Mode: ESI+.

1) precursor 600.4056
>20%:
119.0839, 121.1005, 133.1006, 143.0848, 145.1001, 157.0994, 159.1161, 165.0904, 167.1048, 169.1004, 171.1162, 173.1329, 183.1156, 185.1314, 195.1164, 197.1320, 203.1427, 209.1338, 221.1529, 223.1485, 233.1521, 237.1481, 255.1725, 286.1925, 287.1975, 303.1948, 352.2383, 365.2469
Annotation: Tentatively the lipid LPC 24:4 (C32H58NO7P, [M+H]+). A better scan would help confirm this. Estimated probability 0.60. RT = 8.8 min.
Assigned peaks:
  119.0839 C9H11+
  121.1005 C9H13+
  133.1006 C10H13+
  143.0848 C11H11+
  145.1001 C11H13+
  157.0994 C12H13+
  159.1161 C12H15+
  165.0904 C10H13O2+
  167.1048 C10H15O2+
  171.1162 C13H15+
  173.1329 C13H17+
  185.1314 C14H17+
  203.1427 C14H19O+
  209.1338 C16H17+
  221.1529 C14H21O2+
  223.1485 C17H19+
  233.1521 C15H21O2+
  237.1481 C14H21O3+
  287.1975 C19H27O2+
  303.1948 C19H27O3+
  365.2469 C18H38O5P+

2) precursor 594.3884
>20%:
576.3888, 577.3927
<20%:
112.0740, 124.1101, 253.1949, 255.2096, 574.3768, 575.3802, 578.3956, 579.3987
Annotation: Best ion formula, uncertain: C33H54NO8+. The selected precursor is its M+2 isotope peak. RT = 1.6 min

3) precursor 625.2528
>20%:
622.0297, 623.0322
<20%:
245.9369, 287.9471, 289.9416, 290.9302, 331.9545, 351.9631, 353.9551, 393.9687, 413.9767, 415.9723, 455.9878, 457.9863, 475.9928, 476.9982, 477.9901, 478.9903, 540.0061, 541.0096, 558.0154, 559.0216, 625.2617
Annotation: Best ion formula, uncertain: C36H37N2O8+. A better scan would help confirm this. Some main peaks are unassigned, so the spectrum may be mixed. RT = 5.0 min

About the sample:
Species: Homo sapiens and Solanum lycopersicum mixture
Mass spectrometer: maXis
Preparation in this study: Extraction in 70/30 MeOH/water, Oasis HLB SPE, resuspension with amitriptyline internal standard. UHPLC on Kinetex C18 or C18 polar columns, Maxis II qTOF, positive mode, triplicate injections.
Extract: 70/30 methanol/water, SPE Oasis HLB
Serum percent: 0
Material: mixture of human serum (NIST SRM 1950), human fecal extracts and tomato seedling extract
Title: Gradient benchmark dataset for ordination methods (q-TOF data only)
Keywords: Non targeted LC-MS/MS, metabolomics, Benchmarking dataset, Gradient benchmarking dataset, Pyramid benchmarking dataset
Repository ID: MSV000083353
